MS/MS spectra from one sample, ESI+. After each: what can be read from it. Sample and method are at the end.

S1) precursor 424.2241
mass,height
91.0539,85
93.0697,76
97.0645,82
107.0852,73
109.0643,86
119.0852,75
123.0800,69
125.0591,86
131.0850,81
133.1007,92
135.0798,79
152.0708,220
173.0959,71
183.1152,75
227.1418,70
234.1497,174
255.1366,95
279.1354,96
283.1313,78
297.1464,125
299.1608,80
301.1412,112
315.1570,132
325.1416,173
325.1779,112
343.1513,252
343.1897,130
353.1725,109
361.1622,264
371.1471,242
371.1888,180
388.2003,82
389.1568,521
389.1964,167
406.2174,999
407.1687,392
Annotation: By mass alone: 173.0959 C12H13O+, 152.0708 C8H10NO2+, 107.0852 C8H11+, 97.0645 C6H9O+, 93.0697 C7H9+, 91.0539 C7H7+. Formula: undetermined. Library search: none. Retention 373 s.

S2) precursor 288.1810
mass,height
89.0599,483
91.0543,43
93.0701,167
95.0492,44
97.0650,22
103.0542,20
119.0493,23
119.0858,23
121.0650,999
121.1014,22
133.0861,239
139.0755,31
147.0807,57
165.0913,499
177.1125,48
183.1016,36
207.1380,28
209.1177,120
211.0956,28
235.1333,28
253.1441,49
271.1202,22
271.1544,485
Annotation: Likely 2-[2-[2-(2-phenoxyethoxy)ethoxy]ethoxy]ethanol, OCCOCCOCCOCCOc1ccccc1 (C14H22O5, [M+NH4]+). Class: Phenol ethers. (p = 0.74). Retention 373 s.
Peak assignments: 89.0599: C4H9O2+ from *CCOCCO; 91.0543: C7H7+; 93.0701: C7H9+; 95.0492: C6H7O+ from *Oc1ccccc1; 121.0650: C8H9O+ from *CCOc1ccccc1; 133.0861: C6H13O3+ from *CCOCCOCCO; 147.0807: C10H11O+; 177.1125: C8H17O4+ from *CCOCCOCCOCCO; 209.1177: C12H17O3+ from *CCOCCOCCOc1ccccc1; 253.1441: C14H21O4+; 271.1544: C14H23O5+
Candidates for C14H22O5 [M+NH4]+, with the chance of each: 2-[2-[2-(2-phenoxyethoxy)ethoxy]ethoxy]ethanol, OCCOCCOCCOCCOc1ccccc1, p=0.74; something else, p=0.26

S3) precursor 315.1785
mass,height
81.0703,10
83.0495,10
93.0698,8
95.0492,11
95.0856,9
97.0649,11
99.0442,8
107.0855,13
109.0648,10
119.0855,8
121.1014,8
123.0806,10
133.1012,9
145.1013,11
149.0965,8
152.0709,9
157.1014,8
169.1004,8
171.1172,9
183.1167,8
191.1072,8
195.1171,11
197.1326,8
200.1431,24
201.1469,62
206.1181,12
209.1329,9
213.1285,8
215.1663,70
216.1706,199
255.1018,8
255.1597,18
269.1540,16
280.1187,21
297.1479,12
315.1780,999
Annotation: The ion is C14H28NaO6+. Another ion of the same compound would help confirm this. Retention 375 s.

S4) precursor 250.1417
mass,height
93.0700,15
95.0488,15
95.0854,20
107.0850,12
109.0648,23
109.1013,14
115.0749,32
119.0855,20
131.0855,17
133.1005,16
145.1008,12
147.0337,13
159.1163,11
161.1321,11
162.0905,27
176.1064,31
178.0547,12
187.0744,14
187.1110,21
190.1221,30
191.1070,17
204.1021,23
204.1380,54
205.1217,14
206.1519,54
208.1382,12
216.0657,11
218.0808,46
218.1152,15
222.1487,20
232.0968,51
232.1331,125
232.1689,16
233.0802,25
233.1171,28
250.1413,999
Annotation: The ion is C12H21NNaO3+. Another ion of the same compound would help confirm this. Retention 375 s.

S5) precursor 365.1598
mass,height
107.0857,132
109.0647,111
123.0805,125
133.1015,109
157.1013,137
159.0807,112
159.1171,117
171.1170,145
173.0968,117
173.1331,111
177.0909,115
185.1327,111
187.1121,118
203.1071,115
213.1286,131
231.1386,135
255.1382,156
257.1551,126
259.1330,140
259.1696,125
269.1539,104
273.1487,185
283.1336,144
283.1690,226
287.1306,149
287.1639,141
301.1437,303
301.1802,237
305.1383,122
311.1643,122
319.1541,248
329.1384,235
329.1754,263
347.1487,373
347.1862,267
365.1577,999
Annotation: Neutral losses: H2O to 347.1487, 2 H2O to 329.1384, CH2O2 to 319.1541, CH2O2 + H2O to 301.1437. By mass alone: 173.1331 C13H17+, 171.1170 C13H15+, 159.1171 C12H15+, 157.1013 C12H13+, 133.1015 C10H13+, 109.0647 C7H9O+, 107.0857 C8H11+. Formula: undetermined. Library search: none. Retention 380 s.

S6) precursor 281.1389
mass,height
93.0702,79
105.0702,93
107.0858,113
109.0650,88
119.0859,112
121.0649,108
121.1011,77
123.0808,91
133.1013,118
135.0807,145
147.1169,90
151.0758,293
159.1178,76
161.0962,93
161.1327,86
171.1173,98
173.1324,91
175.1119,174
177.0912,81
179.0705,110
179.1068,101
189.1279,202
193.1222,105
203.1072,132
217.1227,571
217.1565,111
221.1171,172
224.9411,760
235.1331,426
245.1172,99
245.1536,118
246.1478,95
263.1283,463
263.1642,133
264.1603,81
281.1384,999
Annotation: C15H21O5+; most likely C15H20O5 as [M+H]+. No structure assigned. (p = 0.91). Retention 381 s.
Peak assignments: 93.0702: C7H9+; 105.0702: C8H9+; 107.0858: C8H11+; 109.0650: C7H9O+; 119.0859: C9H11+; 121.0649: C8H9O+; 121.1011: C9H13+; 133.1013: C10H13+; 135.0807: C9H11O+; 147.1169: C11H15+; 151.0758: C9H11O2+; 159.1178: C12H15+; 161.0962: C11H13O+; 161.1327: C12H17+; 171.1173: C13H15+; 173.1324: C13H17+; 175.1119: C12H15O+; 177.0912: C11H13O2+; 179.0705: C10H11O3+; 179.1068: C11H15O2+; 189.1279: C13H17O+; 193.1222: C12H17O2+; 203.1072: C13H15O2+; 217.1227: C14H17O2+; 221.1171: C13H17O3+; 235.1331: C14H19O3+; 245.1172: C15H17O3+; 263.1283: C15H19O4+; 281.1384: precursor

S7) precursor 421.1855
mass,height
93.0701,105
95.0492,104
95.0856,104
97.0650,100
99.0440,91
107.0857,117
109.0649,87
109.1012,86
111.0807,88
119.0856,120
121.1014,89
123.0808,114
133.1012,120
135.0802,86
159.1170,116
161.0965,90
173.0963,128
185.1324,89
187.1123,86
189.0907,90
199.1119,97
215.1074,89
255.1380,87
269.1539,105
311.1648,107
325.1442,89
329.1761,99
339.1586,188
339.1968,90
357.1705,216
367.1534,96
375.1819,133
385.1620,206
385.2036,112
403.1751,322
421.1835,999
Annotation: Neutral losses: H2O to 403.1751, 3 H2O to 367.1534, CH2O2 + H2O to 357.1705. By mass alone: 159.1170 C12H15+, 135.0802 C9H11O+, 133.1012 C10H13+, 121.1014 C9H13+, 119.0856 C9H11+, 111.0807 C7H11O+, 109.1012 C8H13+, 109.0649 C7H9O+, 107.0857 C8H11+, 99.0440 C5H7O2+, 97.0650 C6H9O+, 95.0856 C7H11+, 95.0492 C6H7O+, 93.0701 C7H9+. Formula: undetermined. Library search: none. Retention 383 s.

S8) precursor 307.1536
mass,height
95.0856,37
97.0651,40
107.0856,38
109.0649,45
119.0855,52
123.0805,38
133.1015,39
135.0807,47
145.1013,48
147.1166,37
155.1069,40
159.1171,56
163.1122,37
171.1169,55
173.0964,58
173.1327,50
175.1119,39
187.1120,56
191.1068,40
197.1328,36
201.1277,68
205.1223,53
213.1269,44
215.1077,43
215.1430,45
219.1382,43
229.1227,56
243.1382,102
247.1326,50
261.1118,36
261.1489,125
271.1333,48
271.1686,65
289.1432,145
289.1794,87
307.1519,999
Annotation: Neutral losses: H2O to 289.1432, CH2O2 to 261.1489, C2H4O2 to 247.1326, CH2O2 + H2O to 243.1382. Candidate ion formulas, none certain: C17H23O5+ 0.87. The first would be C17H22O5 as [M+H]+. Under C17H23O5+: assigned ions: 289.1432 C17H21O4+, 271.1333 C17H19O3+, 261.1489 C16H21O3+, 261.1118 C15H17O4+, 247.1326 C15H19O3+, 243.1382 C16H19O2+, 229.1227 C15H17O2+, 219.1382 C14H19O2+, 215.1430 C15H19O+, 215.1077 C14H15O2+, 213.1269 C15H17O+, 205.1223 C13H17O2+, 201.1277 C14H17O+, 197.1328 C15H17+, 191.1068 C12H15O2+, 187.1120 C13H15O+, 175.1119 C12H15O+, 173.1327 C13H17+, 173.0964 C12H13O+, 171.1169 C13H15+, 163.1122 C11H15O+, 159.1171 C12H15+, 155.1069 C9H15O2+, 147.1166 C11H15+, 145.1013 C11H13+, 135.0807 C9H11O+, 133.1015 C10H13+, 119.0855 C9H11+, 109.0649 C7H9O+, 107.0856 C8H11+, 97.0651 C6H9O+, 95.0856 C7H11+. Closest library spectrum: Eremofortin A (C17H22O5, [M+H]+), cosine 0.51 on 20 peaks; too weak to name it. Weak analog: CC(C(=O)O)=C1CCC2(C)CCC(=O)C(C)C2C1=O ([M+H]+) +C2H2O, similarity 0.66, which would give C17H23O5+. Retention 383 s.

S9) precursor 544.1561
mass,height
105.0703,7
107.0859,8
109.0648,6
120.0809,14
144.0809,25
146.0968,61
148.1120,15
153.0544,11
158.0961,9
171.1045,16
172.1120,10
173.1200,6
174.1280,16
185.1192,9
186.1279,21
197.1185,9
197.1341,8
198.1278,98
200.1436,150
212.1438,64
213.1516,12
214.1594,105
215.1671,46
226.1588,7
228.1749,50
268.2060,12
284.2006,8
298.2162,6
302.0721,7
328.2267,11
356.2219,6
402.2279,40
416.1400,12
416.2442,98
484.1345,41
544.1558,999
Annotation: Neutral losses: C2H4O2 to 484.1345. By mass alone: 174.1280 C12H16N+, 172.1120 C12H14N+, 153.0544 C8H9O3+, 148.1120 C10H14N+, 146.0968 C10H12N+, 144.0809 C10H10N+, 120.0809 C8H10N+, 107.0859 C8H11+. Formula: undetermined. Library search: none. Retention 385 s.

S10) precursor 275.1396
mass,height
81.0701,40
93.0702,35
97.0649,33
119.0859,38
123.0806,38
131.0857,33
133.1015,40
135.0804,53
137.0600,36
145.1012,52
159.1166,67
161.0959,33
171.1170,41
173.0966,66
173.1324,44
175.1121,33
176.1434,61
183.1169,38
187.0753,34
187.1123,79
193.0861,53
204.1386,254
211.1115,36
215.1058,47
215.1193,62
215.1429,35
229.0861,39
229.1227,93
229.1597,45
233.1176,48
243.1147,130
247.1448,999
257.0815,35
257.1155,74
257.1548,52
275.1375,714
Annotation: Neutral losses: CO to 247.1448. By mass alone: 159.1166 C12H15+, 145.1012 C11H13+, 135.0804 C9H11O+. Candidate ion formulas, none certain: C15H19N2O3+ 0.48. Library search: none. Retention 389 s.

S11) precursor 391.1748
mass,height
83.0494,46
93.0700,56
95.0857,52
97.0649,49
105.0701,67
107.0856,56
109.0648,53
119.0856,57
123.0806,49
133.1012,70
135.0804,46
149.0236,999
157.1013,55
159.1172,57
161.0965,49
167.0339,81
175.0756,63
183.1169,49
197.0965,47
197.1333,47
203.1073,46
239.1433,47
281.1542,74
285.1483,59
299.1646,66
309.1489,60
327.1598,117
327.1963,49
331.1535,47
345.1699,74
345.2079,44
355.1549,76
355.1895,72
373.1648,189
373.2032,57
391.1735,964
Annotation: C21H27O7+; most likely C21H26O7 as [M+H]+. No structure assigned. (p = 0.80). Retention 393 s.
Peak assignments: 83.0494: C5H7O+; 93.0700: C7H9+; 95.0857: C7H11+; 97.0649: C6H9O+; 105.0701: C8H9+; 107.0856: C8H11+; 109.0648: C7H9O+; 119.0856: C9H11+; 133.1012: C10H13+; 135.0804: C9H11O+; 149.0236: C8H5O3+; 157.1013: C12H13+; 159.1172: C12H15+; 161.0965: C11H13O+; 167.0339: C8H7O4+; 175.0756: C11H11O2+; 183.1169: C14H15+; 197.0965: C14H13O+; 197.1333: C15H17+; 203.1073: C13H15O2+; 239.1433: C17H19O+; 281.1542: C19H21O2+; 285.1483: C18H21O3+; 299.1646: C19H23O3+; 309.1489: C20H21O3+; 327.1598: C20H23O4+; 331.1535: C19H23O5+; 345.1699: C20H25O5+; 355.1549: C21H23O5+; 373.1648: C21H25O6+; 391.1735: precursor

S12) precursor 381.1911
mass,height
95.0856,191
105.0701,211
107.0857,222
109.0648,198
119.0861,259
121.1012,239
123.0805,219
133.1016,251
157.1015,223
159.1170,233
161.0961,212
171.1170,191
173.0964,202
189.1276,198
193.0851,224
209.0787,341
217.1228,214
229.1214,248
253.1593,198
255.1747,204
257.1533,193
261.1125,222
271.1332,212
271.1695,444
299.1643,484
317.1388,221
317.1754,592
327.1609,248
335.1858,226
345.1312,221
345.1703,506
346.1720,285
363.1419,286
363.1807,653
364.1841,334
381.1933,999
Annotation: C20H29O7+; most likely C20H28O7 as [M+H]+. No structure assigned. (p = 0.88). Retention 394 s.
Peak assignments: 95.0856: C7H11+; 105.0701: C8H9+; 107.0857: C8H11+; 109.0648: C7H9O+; 119.0861: C9H11+; 121.1012: C9H13+; 133.1016: C10H13+; 157.1015: C12H13+; 159.1170: C12H15+; 161.0961: C11H13O+; 171.1170: C13H15+; 173.0964: C12H13O+; 189.1276: C13H17O+; 217.1228: C14H17O2+; 253.1593: C18H21O+; 255.1747: C18H23O+; 257.1533: C17H21O2+; 261.1125: C15H17O4+; 271.1332: C17H19O3+; 271.1695: C18H23O2+; 299.1643: C19H23O3+; 317.1388: C18H21O5+; 317.1754: C19H25O4+; 335.1858: C19H27O5+; 345.1703: C20H25O5+; 363.1807: C20H27O6+; 381.1933: precursor

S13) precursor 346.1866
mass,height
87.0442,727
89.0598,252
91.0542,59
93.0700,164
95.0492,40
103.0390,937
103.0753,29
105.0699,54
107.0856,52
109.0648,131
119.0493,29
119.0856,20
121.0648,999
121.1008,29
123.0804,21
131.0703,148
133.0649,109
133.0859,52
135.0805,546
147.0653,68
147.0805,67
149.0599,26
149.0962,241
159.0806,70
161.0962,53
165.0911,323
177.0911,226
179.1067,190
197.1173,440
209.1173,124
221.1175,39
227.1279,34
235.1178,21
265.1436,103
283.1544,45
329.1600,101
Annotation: [M+NH4]+ of C16H24O7; a weak lead is O=C(O)COCCOCCOCCOCCOc1ccccc1 or something close to it. (p = 0.50). Retention 397 s.
Peak assignments: 87.0442: C4H7O2+; 89.0598: C4H9O2+; 91.0542: C7H7+; 93.0700: C7H9+; 95.0492: C6H7O+; 103.0390: C4H7O3+; 105.0699: C8H9+; 107.0856: C8H11+; 109.0648: C7H9O+; 121.0648: C8H9O+; 131.0703: C6H11O3+; 133.0649: C9H9O+; 133.0859: C6H13O3+; 135.0805: C9H11O+; 147.0653: C6H11O4+; 147.0805: C10H11O+; 149.0962: C10H13O+; 159.0806: C11H11O+; 161.0962: C11H13O+; 165.0911: C10H13O2+; 177.0911: C11H13O2+; 179.1067: C11H15O2+; 197.1173: C11H17O3+; 209.1173: C12H17O3+; 265.1436: C15H21O4+; 283.1544: C15H23O5+; 329.1600: C16H25O7+
Candidates for C16H24O7 [M+NH4]+, with the chance of each: O=C(O)COCCOCCOCCOCCOc1ccccc1, p=0.22; something else, p=0.78

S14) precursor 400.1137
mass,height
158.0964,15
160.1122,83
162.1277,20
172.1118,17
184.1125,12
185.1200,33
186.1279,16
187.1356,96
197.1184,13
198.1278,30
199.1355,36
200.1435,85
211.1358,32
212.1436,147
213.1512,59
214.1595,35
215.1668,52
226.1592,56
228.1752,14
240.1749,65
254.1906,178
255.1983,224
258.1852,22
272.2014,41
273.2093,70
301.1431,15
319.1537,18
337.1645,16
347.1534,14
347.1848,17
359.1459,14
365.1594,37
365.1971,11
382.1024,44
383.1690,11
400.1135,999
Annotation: Neutral losses: H2O to 382.1024. By mass alone: 172.1118 C12H14N+, 162.1277 C11H16N+, 160.1122 C11H14N+, 158.0964 C11H12N+. Formula: undetermined. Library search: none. Retention 398 s.

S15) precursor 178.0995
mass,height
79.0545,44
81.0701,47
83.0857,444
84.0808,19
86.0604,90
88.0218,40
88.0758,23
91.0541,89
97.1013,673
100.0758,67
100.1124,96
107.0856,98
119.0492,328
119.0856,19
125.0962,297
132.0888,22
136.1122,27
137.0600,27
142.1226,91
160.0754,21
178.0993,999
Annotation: Tentatively 8-chlorooctanamide, NC(=O)CCCCCCCCl (C8H16ClNO, [M+H]+). Class: Fatty Acyls. (p = 0.63). Retention 399 s.
Peak assignments: 79.0545: C6H7+; 81.0701: C6H9+; 83.0857: C6H11+; 86.0604: C4H8NO+; 97.1013: C7H13+; 100.0758: C5H10NO+; 100.1124: C6H14N+; 142.1226: C8H16NO+; 178.0993: precursor
Candidates for C8H16ClNO [M+H]+, with the chance of each: 8-chlorooctanamide, NC(=O)CCCCCCCCl, p=0.63; something else, p=0.37

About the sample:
Source given for the study: environmental samples
Mass spectrometer: Q Exactive
Preparation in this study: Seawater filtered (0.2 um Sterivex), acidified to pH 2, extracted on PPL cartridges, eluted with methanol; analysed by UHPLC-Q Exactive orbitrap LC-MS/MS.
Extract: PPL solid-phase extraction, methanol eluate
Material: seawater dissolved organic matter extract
Setting: dark incubation experiment
Dataset: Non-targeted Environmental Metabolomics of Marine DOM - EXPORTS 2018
